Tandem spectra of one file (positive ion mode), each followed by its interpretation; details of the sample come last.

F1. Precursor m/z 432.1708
strong (>30%): 90.0553 127.0385 [C6H7O3+]
medium (5-30%): 85.0288 [C4H5O2+] 97.0285 [C5H5O2+] 145.0493 [C6H9O4+] 163.0598 [C6H11O5+]
weak (<5%): 91.0584 99.0445 101.0225 115.0392 128.0429
What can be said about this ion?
Best ion formula, uncertain: C15H30NO13+. Confidence 0.58. Eluted at 0.3 min.

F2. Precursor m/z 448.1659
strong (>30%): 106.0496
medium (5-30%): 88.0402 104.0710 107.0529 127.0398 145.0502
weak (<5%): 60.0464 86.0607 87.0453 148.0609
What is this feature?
By mass alone: 106.0496 C3H8NO3+, 104.0710 C4H10NO2+. No formula scored well. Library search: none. Eluted at 0.3 min.

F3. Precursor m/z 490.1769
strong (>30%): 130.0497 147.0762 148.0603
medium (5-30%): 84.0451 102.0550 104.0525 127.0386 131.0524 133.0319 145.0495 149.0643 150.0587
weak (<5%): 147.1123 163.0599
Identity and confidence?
Likely magnesium adduct ion: MgC17H30N4O11+. Confidence 0.56. Eluted at 0.4 min.

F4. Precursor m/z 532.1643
strong (>30%): 162.0547 [C9H8NO2+] 190.0500 [C10H8NO3+] 208.0602 [C10H10NO4+]
medium (5-30%): 127.0394 [C6H7O3+] 155.0701 [C8H11O3+] 162.0200 163.0596 179.0488 [C13H7O+] 183.0625 225.0761 [C11H13O5+] 233.0578 308.0885 370.1151 478.1330 [C22H24NO11+ (3 H2O lost)]
Which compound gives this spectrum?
C22H30NO14+; most likely C22H29NO14 as [M+H]+. No structure assigned. Confidence 0.76. Eluted at 2.6 min.

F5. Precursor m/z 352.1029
strong (>30%): 130.0641 146.0590 162.0549 [C9H8NO2+]
medium (5-30%): 144.0427 149.0120 163.0609 174.0542 [C10H8NO2+]
weak (<5%): 146.9988
Which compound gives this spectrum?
Best ion formula, uncertain: C16H18NO8+. Confidence 0.66. Eluted at 2.7 min.

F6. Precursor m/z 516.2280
strong (>30%): 222.1342 384.1870
medium (5-30%): 204.1247 [C10H14N5+] 223.1372 354.1755 [C14H28NO9+] 385.1900 516.2308 [C21H34N5O10+ (precursor)]
weak (<5%): 130.0651 146.0613
Best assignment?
[M+H]+ of C21H33N5O10; a weak lead is CC(CCNc1ncnc2c1ncn2C1OC(CO)C(O)C1O)COC1OC(CO)C(O)C(O)C1O or something close to it. Confidence 0.61. Eluted at 2.8 min.
Possible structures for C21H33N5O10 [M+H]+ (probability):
  CC(CCNc1ncnc2c1ncn2C1OC(CO)C(O)C1O)COC1OC(CO)C(O)C(O)C1O 0.61
  none of these 0.39

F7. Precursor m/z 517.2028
strong (>30%): 130.0647 [C9H8N+]
medium (5-30%): 131.0682 176.0692 338.1241 [C16H20NO7+]
weak (<5%): 172.0781 200.0448 279.0659 320.1111 360.1024
What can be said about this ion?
[M+NH4]+ of C22H29NO12; a weak lead is O=C(Cc1c[nH]c2ccccc12)OC1C(O)C(O)C(O)C(OC2OC(CO)C(O)C(O)C2O)C1O or something close to it. Likely class: Indoles and derivatives. Confidence 0.51. Eluted at 2.9 min.
Possible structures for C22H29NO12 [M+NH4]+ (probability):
  O=C(Cc1c[nH]c2ccccc12)OC1C(O)C(O)C(O)C(OC2OC(CO)C(O)C(O)C2O)C1O 0.26
  O=C(Cc1c[nH]c2ccccc12)OC1C(O)C(O)C(OC2OC(CO)C(O)C(O)C2O)C(O)C1O 0.09
  O=C(Cc1c[nH]c2ccccc12)OC1C(O)C(O)C(O)C(O)C1OC1OC(CO)C(O)C(O)C1O 0.03
  none of these 0.62

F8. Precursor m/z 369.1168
strong (>30%): 145.0285 [C9H5O2+] 175.0389 [C10H7O3+] 177.0541 [C10H9O3+] 207.0645 [C11H11O4+]
medium (5-30%): 117.0344 [C8H5O+] 119.0492 [C8H7O+] 146.0587 147.0444 [C9H7O2+] 149.0594 [C9H9O2+] 162.0549 176.0436 178.0563
What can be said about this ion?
Likely 4-Feruloylquinic acid, COc1cc(C=CC(=O)OC2C(O)CC(O)(C(=O)O)CC2O)ccc1O or a close isomer (C17H20O9, [M+H]+). Confidence 0.76. Eluted at 2.9 min.
Possible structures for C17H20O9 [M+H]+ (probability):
  4-Feruloylquinic acid, COc1cc(C=CC(=O)OC2C(O)CC(O)(C(=O)O)CC2O)ccc1O 0.17
  3-O-Feruloylquinic acid, COc1cc(C=CC(=O)OC2CC(O)(C(=O)O)CC(O)C2O)ccc1O 0.13
  Methyl chlorogenate, COC(=O)C1(O)CC(O)C(O)C(OC(=O)C=Cc2ccc(O)c(O)c2)C1 0.09
  COc1cc(C=CC(=O)OC2CC(O)(OC=O)CC(O)C2O)ccc1O 0.04
  none of these 0.57

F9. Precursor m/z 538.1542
strong (>30%): 376.1003 [C16H19NNaO8+]
medium (5-30%): 166.0488 194.0456 [C9H8NO4+] 377.1010 538.1526 [C22H29NNaO13+ (precursor)]
weak (<5%): 358.0899 377.0583 378.1106
Best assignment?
Best ion formula, uncertain: C22H29NNaO13+. Another ion of the same compound would help confirm this. Confidence 0.56. Eluted at 3.1 min.

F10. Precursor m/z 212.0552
strong (>30%): 95.0374 [C5H5NO+•] 95.0484 [C6H7O+] 110.0599 [C6H8NO+] 149.0474 [C8H7NO2+•] 151.0256 [C7H5NO3+•] 166.0498 [C8H8NO3+ (CH2O2 lost)]
medium (5-30%): 106.0277 107.0364 [C6H5NO+•] 120.0431 122.0606 [C7H8NO+ (C2H2O4 lost)] 123.0448 [C7H7O2+ (C2H3NO3 lost)] 134.0222 138.0543 [C7H8NO2+ (C2H2O3 lost)] 194.0450 [C9H8NO4+ (H2O lost)]
What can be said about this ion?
[M+H]+ of C9H9NO5, probably DIMBOA, COc1ccc2c(c1)OC(O)C(=O)N2O. Confidence 0.76. Eluted at 3.2 min.
Possible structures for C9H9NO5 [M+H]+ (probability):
  DIMBOA, COc1ccc2c(c1)OC(O)C(=O)N2O 0.76
  none of these 0.24

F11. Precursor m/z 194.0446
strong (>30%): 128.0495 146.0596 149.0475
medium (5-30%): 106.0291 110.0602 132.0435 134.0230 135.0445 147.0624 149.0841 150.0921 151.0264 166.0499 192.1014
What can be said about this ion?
C9H8NO4+; most likely C9H7NO4 as [M+H]+. No structure assigned. Eluted at 3.2 min.

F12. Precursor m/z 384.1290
strong (>30%): 162.0546 [C9H8NO2+]
medium (5-30%): 147.0445 [C9H7O2+] 163.0575 175.0391 [C10H7O3+] 190.0492 [C10H8NO3+] 204.0647 [C11H10NO3+] 207.0657 [C11H11O4+] 222.0768 [C11H12NO4+]
weak (<5%): 177.0534
Identity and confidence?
C17H22NO9+; most likely C17H21NO9 as [M+H]+. No structure assigned. Confidence 0.76. Eluted at 3.3 min.

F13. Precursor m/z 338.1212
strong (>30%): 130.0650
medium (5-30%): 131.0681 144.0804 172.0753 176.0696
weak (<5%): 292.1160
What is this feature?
Tentative formulas, best first: C14H21NNaO7+, score 0.56. The first would be C14H21NO7 as [M+Na]+. Under C14H21NNaO7+: assigned ions: 172.0753 C11H10NO+, 144.0804 C10H10N+, 130.0650 C9H8N+. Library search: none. Eluted at 3.4 min.

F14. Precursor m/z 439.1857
strong (>30%): 201.0548 [C12H9O3+] 256.0607 [C14H10NO4+] 323.0906 [C19H15O5+]
medium (5-30%): 202.0569 244.0625 257.0627 291.0627 296.1013 298.1099 324.0930 394.1623 422.1597 [C24H24NO6+ (NH3 lost)] 423.1617 439.1849 [C24H27N2O6+ (precursor)]
Annotation?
C24H27N2O6+; most likely C24H26N2O6 as [M+H]+. No structure assigned. Confidence 0.73. Eluted at 3.6 min.

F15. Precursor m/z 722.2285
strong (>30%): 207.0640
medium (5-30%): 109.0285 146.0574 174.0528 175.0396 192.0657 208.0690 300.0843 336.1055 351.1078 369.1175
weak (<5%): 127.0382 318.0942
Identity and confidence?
Best ion formula, uncertain: C33H40NO17+. Eluted at 3.9 min.

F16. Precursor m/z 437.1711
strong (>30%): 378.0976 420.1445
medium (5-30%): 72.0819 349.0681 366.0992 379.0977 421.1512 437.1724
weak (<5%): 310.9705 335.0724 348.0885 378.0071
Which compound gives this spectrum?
Precursor loses NH3 to 420.1445, C3H9N to 378.0976. Tentative formulas, best first: C24H25N2O6+, score 0.68. Under C24H25N2O6+: peaks explained: 420.1445 C24H22NO6+, 378.0976 C21H16NO6+. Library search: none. Eluted at 3.9 min.

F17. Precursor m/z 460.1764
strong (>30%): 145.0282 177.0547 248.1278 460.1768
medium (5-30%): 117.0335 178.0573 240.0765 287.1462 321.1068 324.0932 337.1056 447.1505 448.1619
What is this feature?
No formula scored well. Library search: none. Eluted at 4.3 min.

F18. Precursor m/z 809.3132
strong (>30%): 177.0547 [C10H9O3+] 207.0641 265.1538 441.2020 [C24H29N2O6+]
medium (5-30%): 145.0273 175.0389 [C10H7O3+] 178.0568 208.0689 248.1303 266.1567 369.1185 [C17H21O9+] 442.2052 633.2643 [C31H41N2O12+] 809.3129 [C41H49N2O15+ (precursor)]
Which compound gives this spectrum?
Best ion formula, uncertain: C41H49N2O15+. Confidence 0.85. Eluted at 4.5 min.

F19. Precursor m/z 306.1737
strong (>30%): 105.0008 [C3H5O2S+]
medium (5-30%): 119.0509 130.0334 131.0028 147.0454 148.0428 [C5H10NO2S+] 177.0211 [C6H9O4S+]
Annotation?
Best ion formula, uncertain: C14H28NO4S+. Likely class: Carboxylic acids and derivatives. Confidence 0.69. Eluted at 4.9 min.
Possible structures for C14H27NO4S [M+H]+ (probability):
  CCCCCCCCOC(=O)CCSCC(N)C(=O)O (in silico) 0.10
  CCCCCC(CC)NC(CSCCC(=O)O)C(=O)O (in silico) 0.04
  none of these 0.86

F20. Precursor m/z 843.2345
strong (>30%): 843.2360 [C38H44NaO20+ (precursor)]
medium (5-30%): 177.0546 [C10H9O3+] 343.0817 [C18H15O7+] 385.0880 555.1486 579.1487 597.1608 [C30H29O13+]
Identity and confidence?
[M+Na]+ of C38H44O20; a weak lead is COc1cc(C=CC(=O)OCC2OC(COC(C)=O)(OC3OC(COC(C)=O)C(O)C(O)C3OC(C)=O)C(OC(=O)C=Cc3ccc(O)c(OC)c3)C2O)ccc1O or something close to it. Likely class: Carboxylic acids and derivatives. Confidence 0.52. Eluted at 5.0 min.
Possible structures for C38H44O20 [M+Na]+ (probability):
  Smiglaside C (Not validated), COc1cc(C=CC(=O)OCC2OC(CO)(OC3OC(COC(C)=O)C(OC(C)=O)C(O)C3OC(C)=O)C(OC(=O)C=Cc3ccc(O)c(OC)c3)C2O)ccc1O 0.30
  COc1cc(C=CC(=O)OCC2OC(COC(C)=O)(OC3OC(COC(C)=O)C(O)C(O)C3OC(C)=O)C(OC(=O)C=Cc3ccc(O)c(OC)c3)C2O)ccc1O 0.20
  none of these 0.50

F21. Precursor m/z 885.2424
strong (>30%): 597.1566 [C28H30NaO13+] 885.2455 [C40H46NaO21+ (precursor)]
medium (5-30%): 177.0521 [C8H10NaO3+] 343.0788 [C16H16NaO7+] 598.1667
weak (<5%): 178.0573 181.1010 [C14H13+] 183.1466 199.0385 [C12H7O3+] 298.1695 345.0891 [C23H14NaO2+] 579.1362 [C26H27O15+] 599.1663
Which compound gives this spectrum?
[M+Na]+ of C40H46O21; a weak lead is COc1cc(C=CC(=O)OCC2OC(COC(C)=O)(OC3OC(COC(C)=O)C(OC(C)=O)C(O)C3OC(C)=O)C(OC(=O)C=Cc3ccc(O)c(OC)c3)C2O)ccc1O or something close to it. Likely class: Carboxylic acids and derivatives. Confidence 0.65. Eluted at 5.3 min.
Possible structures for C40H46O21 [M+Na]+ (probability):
  COc1cc(C=CC(=O)OCC2OC(COC(C)=O)(OC3OC(COC(C)=O)C(OC(C)=O)C(O)C3OC(C)=O)C(OC(=O)C=Cc3ccc(O)c(OC)c3)C2O)ccc1O 0.65
  COc1cc(C=CC(=O)OCC2OC(COC(C)=O)(OC3OC(COC(C)=O)C(OC(C)=O)C(OC(C)=O)C3O)C(OC(=O)C=Cc3ccc(O)c(OC)c3)C2O)ccc1O 0.13
  COc1cc(C=CC(=O)OCC2OC(COC(C)=O)(OC3OC(COC(C)=O)C(O)C(OC(C)=O)C3OC(C)=O)C(OC(=O)C=Cc3ccc(O)c(OC)c3)C2O)ccc1O 0.13
  COc1cc(C=CC(=O)OCC2OC(CO)(OC3OC(COC(C)=O)C(OC(C)=O)C(OC(C)=O)C3OC(C)=O)C(OC(=O)C=Cc3ccc(O)c(OC)c3)C2O)ccc1O 0.04
  none of these 0.05

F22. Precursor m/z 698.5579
strong (>30%): 262.2523 [C18H32N+]
medium (5-30%): 256.2661 263.2571 280.2627 [C18H34NO+] 281.2674 365.1048 500.4818 [C34H62NO+] 518.4969 519.5043 575.5015 576.5089 680.5446 [C40H74NO7+ (H2O lost)]
weak (<5%): 81.0700 239.2415
What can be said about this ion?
A weak lead: HexCer 34:2;O2, C40H75NO8, [M+H]+. Confidence 0.59. Eluted at 9.8 min.

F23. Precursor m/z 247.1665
strong (>30%): 124.0867 [C6H10N3+] 148.0872 [C8H10N3+ (C4H9N3 lost)]
medium (5-30%): 125.0911 165.1129 [C8H13N4+ (C4H6N2 lost)] 189.1094
Annotation?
Best ion formula, uncertain: C12H19N6+. Confidence 0.74. Eluted at 12.2 min.

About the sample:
Source given for the study: food metagenome
MS platform: maXis
Preparation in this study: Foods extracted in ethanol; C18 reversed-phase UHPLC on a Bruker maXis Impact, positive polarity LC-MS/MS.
Sample metadata: method: C18 RP-UHPLC, positive mode, maXis Impact; dose: 10x dilution; extract: ethanol; material: food
Dataset: FOOD Project - Plate 1
Tags: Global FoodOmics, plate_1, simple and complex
